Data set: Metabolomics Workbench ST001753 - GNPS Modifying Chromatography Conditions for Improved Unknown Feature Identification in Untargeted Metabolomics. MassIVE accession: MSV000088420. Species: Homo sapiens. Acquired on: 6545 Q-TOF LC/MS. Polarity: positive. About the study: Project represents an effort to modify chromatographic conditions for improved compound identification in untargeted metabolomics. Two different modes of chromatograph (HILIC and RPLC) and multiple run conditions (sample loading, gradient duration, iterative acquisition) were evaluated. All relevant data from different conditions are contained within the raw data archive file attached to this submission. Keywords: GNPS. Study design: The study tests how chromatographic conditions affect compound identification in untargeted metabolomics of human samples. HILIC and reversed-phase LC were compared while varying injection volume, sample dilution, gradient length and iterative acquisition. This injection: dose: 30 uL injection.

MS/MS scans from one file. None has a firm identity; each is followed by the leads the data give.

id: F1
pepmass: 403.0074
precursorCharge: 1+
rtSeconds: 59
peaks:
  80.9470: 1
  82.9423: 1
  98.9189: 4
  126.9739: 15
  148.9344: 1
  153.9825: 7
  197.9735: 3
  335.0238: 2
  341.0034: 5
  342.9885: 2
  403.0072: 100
Reads as inorganic or metal-containing ion.

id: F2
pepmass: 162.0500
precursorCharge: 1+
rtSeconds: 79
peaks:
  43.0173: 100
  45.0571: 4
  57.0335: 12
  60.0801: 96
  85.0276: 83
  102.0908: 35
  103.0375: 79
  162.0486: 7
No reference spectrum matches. No confident formula. Small ions: 85.0276 C4H5O2+, 43.0173 C2H3O+.

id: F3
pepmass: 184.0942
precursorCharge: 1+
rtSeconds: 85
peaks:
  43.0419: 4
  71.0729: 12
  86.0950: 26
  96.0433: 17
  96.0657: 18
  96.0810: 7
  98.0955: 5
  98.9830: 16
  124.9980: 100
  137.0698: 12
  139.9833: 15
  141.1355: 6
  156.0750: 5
Composition C7H15NNaO3+; not identified further. This ion alone may not settle the call.

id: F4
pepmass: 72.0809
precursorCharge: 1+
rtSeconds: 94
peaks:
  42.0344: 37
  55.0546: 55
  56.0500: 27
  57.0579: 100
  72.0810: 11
Ion C4H10N+, likely [M+H]+ of C4H9N; structure open.

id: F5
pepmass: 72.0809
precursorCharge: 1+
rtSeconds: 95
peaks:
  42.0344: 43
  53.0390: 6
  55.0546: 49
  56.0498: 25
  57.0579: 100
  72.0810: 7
Composition C4H10N+; not identified further. May be an in-source fragment.

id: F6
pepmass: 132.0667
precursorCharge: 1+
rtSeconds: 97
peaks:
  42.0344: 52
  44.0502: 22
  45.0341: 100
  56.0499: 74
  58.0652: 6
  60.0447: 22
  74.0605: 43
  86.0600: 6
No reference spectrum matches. No confident formula. Small ions: 74.0605 C3H8NO+, 60.0447 C2H6NO+, 56.0499 C3H6N+, 45.0341 C2H5O+, 42.0344 C2H4N+.

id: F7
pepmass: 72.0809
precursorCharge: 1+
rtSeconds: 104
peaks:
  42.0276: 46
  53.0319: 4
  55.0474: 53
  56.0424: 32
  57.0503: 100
Composition C4H10N+; not identified further. A better scan would help confirm this. Much of the strong signal is not assigned to this ion.

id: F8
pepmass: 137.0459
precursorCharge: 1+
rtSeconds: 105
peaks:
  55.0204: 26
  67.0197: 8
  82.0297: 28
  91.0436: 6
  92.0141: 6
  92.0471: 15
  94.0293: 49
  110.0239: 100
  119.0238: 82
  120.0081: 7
Ion formula probably C5H5N4O+.
